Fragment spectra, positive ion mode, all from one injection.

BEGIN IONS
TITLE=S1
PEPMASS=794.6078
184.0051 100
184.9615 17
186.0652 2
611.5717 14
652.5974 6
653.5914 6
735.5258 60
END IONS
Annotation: Best ion formula, uncertain: C46H85NO7P+. A better scan would help confirm this. Some main peaks are unassigned, so the spectrum may be mixed. It comes off at 3270 s.

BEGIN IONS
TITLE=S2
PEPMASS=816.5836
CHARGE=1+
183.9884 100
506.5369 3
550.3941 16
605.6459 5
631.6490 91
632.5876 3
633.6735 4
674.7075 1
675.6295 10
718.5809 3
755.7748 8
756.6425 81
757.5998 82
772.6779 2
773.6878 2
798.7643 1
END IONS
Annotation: Best ion formula, uncertain: C46H84NNaO7P+. Another ion of the same compound would help confirm this. It comes off at 3276 s.

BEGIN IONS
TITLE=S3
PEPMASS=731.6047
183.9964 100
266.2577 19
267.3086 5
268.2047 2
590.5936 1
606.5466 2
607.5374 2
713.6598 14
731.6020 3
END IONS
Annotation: Composition C41H84N2O6P+; not identified further. A better scan would help confirm this. It comes off at 3279 s.

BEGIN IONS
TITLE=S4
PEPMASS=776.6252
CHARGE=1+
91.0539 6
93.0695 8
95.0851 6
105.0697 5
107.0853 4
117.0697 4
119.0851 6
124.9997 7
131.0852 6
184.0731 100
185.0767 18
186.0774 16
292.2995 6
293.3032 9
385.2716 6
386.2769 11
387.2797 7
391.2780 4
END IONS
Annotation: By mass alone: 131.0852 C10H11+, 119.0851 C9H11+, 105.0697 C8H9+, 95.0851 C7H11+, 93.0695 C7H9+, 91.0539 C7H7+. No formula scored well. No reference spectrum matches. It comes off at 3295 s.

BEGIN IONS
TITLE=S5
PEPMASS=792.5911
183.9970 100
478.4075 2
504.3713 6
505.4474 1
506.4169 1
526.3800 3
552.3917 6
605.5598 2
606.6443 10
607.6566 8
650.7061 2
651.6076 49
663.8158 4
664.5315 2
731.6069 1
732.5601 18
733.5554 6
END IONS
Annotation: Best ion formula, uncertain: C46H83NO7P+. A better scan would help confirm this. Some main peaks are unassigned, so the spectrum may be mixed. It comes off at 3315 s.

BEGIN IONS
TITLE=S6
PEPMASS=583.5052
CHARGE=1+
91.0538 16 C7H7+
93.0695 26 C7H9+
95.0851 47 C7H11+
97.0646 22 C6H9O+
97.1008 12 C7H13+
105.0697 15 C8H9+
107.0851 22 C8H11+
109.1009 20 C8H13+
119.0853 19 C9H11+
121.1010 31 C9H13+
123.1165 9 C9H15+
131.0854 9 C10H11+
133.1010 11 C10H13+
135.1169 24 C10H15+
203.1799 9 C15H23+
279.2679 100 C19H35O+
285.2210 11 C20H29O+
583.5090 28 precursor
END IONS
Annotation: Best ion formula, uncertain: C39H67O3+. It comes off at 3318 s.

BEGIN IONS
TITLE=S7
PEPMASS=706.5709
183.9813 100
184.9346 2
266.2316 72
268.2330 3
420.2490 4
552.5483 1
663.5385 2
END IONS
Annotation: Best ion formula, uncertain: C39H81NO7P+. A better scan would help confirm this. Some main peaks are unassigned, so the spectrum may be mixed. It comes off at 3322 s.

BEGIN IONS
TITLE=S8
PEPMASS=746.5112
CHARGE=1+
95.0852 2
120.9659 12
121.1008 2
124.9996 3
145.9977 3
164.0081 13 C2H8NNaO4P+
176.9921 2
184.0731 100
185.0766 12
186.0774 2
279.2678 6 C19H35O+
386.2427 2
417.2363 2
463.2217 8 C23H37NaO6P+
583.5091 2
605.4896 14 C39H66NaO3+
623.4997 2
703.4669 14 C39H69NaO7P+ loss of C2H5N
END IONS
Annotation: Best ion formula, uncertain: C41H74NNaO7P+. A better scan would help confirm this. It comes off at 3327 s.

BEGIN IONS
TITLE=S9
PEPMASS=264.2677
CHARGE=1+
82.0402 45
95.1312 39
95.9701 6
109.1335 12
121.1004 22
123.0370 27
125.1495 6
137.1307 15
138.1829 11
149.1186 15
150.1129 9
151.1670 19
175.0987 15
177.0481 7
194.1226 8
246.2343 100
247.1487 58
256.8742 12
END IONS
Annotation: Best ion formula, uncertain: C18H34N+. Some main peaks are unassigned, so the spectrum may be mixed. It comes off at 3358 s.

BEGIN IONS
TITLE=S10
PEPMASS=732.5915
124.9997 3
184.0732 100 C5H15NO4P+
266.2842 13 C18H36N+
292.2999 14 C20H38N+
END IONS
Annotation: Probably PC O-33:1, C41H82NO7P, as [M+H]+. It comes off at 3359 s.

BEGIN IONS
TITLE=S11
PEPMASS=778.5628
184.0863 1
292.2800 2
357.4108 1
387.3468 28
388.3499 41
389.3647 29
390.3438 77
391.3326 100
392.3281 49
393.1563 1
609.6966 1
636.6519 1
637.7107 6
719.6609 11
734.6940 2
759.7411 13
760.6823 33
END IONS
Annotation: Tentatively the lipid PE 40:5 (C45H80NO8P, [M+H-H2O]+). The selected precursor is its M+2 isotope peak. It comes off at 3362 s.

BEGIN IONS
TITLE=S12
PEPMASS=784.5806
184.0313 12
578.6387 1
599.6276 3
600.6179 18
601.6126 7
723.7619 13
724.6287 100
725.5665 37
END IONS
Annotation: Best ion formula, uncertain: C44H83NO8P+. A better scan would help confirm this. Some main peaks are unassigned, so the spectrum may be mixed. It comes off at 3364 s.

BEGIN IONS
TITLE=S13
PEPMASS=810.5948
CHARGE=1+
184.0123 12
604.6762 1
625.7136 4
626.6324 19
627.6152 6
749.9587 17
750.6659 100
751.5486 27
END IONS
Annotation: Best ion formula, uncertain: C46H85NO8P+. A better scan would help confirm this. Some main peaks are unassigned, so the spectrum may be mixed. It comes off at 3365 s.

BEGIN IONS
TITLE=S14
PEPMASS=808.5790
124.9997 1
146.9818 56 C2H5NaO4P+
184.0733 73
185.0771 2
465.2370 2
467.2538 2
603.5346 31 C39H71O4+
625.5164 100
653.5465 2
749.5087 63 C41H75NaO8P+ loss of C3H9N
808.5828 40 precursor
END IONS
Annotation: Best ion formula, uncertain: C44H84NNaO8P+. Likely class: Glycerophospholipids. It comes off at 3412 s.

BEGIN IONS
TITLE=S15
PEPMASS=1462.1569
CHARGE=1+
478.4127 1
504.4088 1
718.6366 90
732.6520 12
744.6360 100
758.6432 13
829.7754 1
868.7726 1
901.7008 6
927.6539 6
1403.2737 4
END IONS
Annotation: Best ion formula, uncertain: C80H164N2NaO14P2+. Another ion of the same compound would help confirm this. Some main peaks are unassigned, so the spectrum may be mixed. It comes off at 3433 s.

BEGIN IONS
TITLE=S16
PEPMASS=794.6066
184.0159 74 C7H7NO3P+
508.4692 2
526.3953 7
653.5860 100 C44H77O3+
733.5568 1
734.6279 12
735.6151 9
750.6412 2
END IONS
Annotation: C46H85NO7P+; most likely C46H84NO7P as [M+H]+. No structure assigned. Likely class: Glycerophospholipids. A better scan would help confirm this. It comes off at 3465 s.

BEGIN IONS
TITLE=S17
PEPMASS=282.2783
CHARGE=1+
95.0852 55 C7H11+
97.0646 26 C6H9O+
97.1009 93 C7H13+
100.0754 44 C5H10NO+
107.0854 32 C8H11+
109.1010 43 C8H13+
111.0803 32 C7H11O+
111.1167 51 C8H15+
114.0912 59 C6H12NO+
121.1010 52 C9H13+
125.0960 31 C8H13O+
128.1070 38 C7H14NO+
135.1169 70 C10H15+
149.1324 51 C11H17+
163.1481 27
247.2421 54 C18H31+ loss of H2O + NH3
265.2525 35 C18H33O+ loss of NH3
282.2792 100 precursor
END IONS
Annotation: Tentatively the lipid FA 18:1 amide (C18H35NO, [M+H]+). It comes off at 3469 s.

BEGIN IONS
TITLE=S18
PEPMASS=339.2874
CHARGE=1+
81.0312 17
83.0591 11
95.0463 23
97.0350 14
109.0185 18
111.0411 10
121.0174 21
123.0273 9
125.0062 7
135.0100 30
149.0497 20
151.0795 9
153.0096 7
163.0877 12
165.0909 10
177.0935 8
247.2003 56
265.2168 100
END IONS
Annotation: Composition C21H39O3+; not identified further. A better scan would help confirm this. Some main peaks are unassigned, so the spectrum may be mixed. It comes off at 3472 s.

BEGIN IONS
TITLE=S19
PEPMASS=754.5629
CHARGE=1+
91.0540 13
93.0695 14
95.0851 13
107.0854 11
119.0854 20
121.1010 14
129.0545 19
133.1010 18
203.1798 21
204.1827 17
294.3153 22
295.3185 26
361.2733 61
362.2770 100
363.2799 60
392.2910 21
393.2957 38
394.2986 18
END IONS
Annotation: By mass alone: 133.1010 C10H13+, 129.0545 C6H9O3+, 121.1010 C9H13+, 119.0854 C9H11+, 107.0854 C8H11+, 95.0851 C7H11+, 93.0695 C7H9+, 91.0540 C7H7+. No formula scored well. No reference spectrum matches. It comes off at 3502 s.

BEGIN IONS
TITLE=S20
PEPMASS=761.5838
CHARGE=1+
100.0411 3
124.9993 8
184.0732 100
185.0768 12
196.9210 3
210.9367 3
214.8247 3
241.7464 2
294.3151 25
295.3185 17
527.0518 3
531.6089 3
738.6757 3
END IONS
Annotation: Tentatively the lipid PC 34:1 (C42H82NO8P, [M+H]+). The selected precursor is its M+1 isotope peak. It comes off at 3519 s.

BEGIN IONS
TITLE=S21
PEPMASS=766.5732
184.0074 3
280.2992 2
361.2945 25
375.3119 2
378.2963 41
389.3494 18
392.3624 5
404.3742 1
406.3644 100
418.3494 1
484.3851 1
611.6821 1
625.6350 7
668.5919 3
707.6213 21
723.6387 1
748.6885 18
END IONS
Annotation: Best ion formula, uncertain: C44H81NO7P+. A better scan would help confirm this. It comes off at 3544 s.

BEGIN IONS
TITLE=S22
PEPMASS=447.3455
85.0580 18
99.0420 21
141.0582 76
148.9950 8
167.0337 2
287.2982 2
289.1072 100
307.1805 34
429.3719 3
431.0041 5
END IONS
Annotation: Best ion formula, uncertain: C28H47O4+. A better scan would help confirm this. Some main peaks are unassigned, so the spectrum may be mixed. It comes off at 3553 s.

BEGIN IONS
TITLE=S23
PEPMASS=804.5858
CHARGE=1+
183.9808 28
294.3316 4
359.2778 16
387.3299 16
392.3403 64
413.3506 30
418.3438 57 C23H49NO3P+
444.3464 8 C28H46NO3+
446.3630 80 C28H48NO3+
447.0274 3
605.6214 100
619.6898 11
662.6865 3
663.6284 12
760.6065 19
761.6007 6
785.9108 4
786.6865 27
END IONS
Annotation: Composition C47H83NO7P+; not identified further. Likely class: Glycerophospholipids. A better scan would help confirm this. It comes off at 3574 s.

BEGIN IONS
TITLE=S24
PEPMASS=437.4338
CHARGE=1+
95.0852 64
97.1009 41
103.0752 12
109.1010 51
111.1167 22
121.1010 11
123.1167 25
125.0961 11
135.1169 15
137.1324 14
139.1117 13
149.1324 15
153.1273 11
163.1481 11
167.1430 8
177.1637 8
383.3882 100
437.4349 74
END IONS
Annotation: Candidate ion formulas, none certain: C29H57O2+ (score 0.89, explains 100%). If C29H57O2+: fragment formulas: 383.3882 C25H51O2+, 177.1637 C13H21+, 167.1430 C11H19O+, 163.1481 C12H19+, 153.1273 C10H17O+, 149.1324 C11H17+, 139.1117 C9H15O+, 137.1324 C10H17+, 135.1169 C10H15+, 125.0961 C8H13O+, 123.1167 C9H15+, 121.1010 C9H13+, 111.1167 C8H15+, 109.1010 C8H13+, 103.0752 C5H11O2+, 97.1009 C7H13+, 95.0852 C7H11+. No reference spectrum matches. It comes off at 3580 s.

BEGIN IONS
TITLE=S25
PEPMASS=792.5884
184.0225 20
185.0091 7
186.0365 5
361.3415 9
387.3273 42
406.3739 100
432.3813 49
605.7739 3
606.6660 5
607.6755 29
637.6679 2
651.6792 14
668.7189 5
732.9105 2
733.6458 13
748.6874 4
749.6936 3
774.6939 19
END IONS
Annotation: Best ion formula, uncertain: C46H83NO7P+. It comes off at 3596 s.

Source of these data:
Organism or sample type: Homo sapiens
Mass spectrometer: LTQ Orbitrap Velos
Time: 3 hours
Material: Calu-3 2B4 cells
Method: lipidomics, positive mode
Treatment: icMERS-CoV infection
Project: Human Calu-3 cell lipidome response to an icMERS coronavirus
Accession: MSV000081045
